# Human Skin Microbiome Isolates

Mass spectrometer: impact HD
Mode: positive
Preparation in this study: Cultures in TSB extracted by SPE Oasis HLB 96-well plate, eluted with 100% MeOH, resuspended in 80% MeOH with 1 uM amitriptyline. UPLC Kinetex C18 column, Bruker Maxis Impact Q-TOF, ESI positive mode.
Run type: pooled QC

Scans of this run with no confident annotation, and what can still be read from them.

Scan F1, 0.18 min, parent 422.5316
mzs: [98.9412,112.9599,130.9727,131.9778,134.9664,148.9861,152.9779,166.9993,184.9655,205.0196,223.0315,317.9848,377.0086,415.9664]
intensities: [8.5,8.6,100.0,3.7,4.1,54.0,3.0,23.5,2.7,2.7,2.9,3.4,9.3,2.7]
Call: Likely inorganic or metal-containing ion.

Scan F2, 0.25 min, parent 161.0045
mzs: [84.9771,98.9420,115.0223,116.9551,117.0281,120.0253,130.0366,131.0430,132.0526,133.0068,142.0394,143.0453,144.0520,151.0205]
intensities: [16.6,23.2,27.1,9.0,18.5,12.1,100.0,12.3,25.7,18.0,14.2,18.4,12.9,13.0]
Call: Likely inorganic or metal-containing ion. A better scan would help confirm this.

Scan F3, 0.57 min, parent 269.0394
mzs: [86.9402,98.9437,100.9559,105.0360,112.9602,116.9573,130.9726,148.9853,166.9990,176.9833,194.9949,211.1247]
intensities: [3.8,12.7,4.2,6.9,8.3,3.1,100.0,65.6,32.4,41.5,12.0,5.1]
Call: Likely inorganic or metal-containing ion.

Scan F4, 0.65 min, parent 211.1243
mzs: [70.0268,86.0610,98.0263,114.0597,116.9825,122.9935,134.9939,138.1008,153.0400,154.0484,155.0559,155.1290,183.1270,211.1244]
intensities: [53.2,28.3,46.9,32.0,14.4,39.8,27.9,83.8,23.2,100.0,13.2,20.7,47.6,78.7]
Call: No formula scored well. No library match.

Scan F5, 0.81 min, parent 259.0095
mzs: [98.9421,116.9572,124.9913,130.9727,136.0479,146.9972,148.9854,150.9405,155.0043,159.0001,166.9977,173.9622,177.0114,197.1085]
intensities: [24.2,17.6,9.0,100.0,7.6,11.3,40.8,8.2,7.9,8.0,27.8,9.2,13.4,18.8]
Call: Likely inorganic or metal-containing ion.

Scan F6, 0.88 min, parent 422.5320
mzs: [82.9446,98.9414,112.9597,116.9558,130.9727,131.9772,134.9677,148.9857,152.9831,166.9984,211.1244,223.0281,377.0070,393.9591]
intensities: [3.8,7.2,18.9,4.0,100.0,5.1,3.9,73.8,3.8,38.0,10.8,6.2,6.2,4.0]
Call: Likely inorganic or metal-containing ion.

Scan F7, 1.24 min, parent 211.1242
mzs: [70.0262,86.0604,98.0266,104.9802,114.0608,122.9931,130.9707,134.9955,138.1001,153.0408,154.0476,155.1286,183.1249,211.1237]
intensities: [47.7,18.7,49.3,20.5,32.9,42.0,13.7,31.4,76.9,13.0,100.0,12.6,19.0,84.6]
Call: No formula scored well. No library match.

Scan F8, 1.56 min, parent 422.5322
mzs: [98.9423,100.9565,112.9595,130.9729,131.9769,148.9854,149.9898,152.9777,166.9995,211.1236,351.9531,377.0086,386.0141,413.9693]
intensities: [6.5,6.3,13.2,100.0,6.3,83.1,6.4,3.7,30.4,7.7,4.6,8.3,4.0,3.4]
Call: Likely inorganic or metal-containing ion.
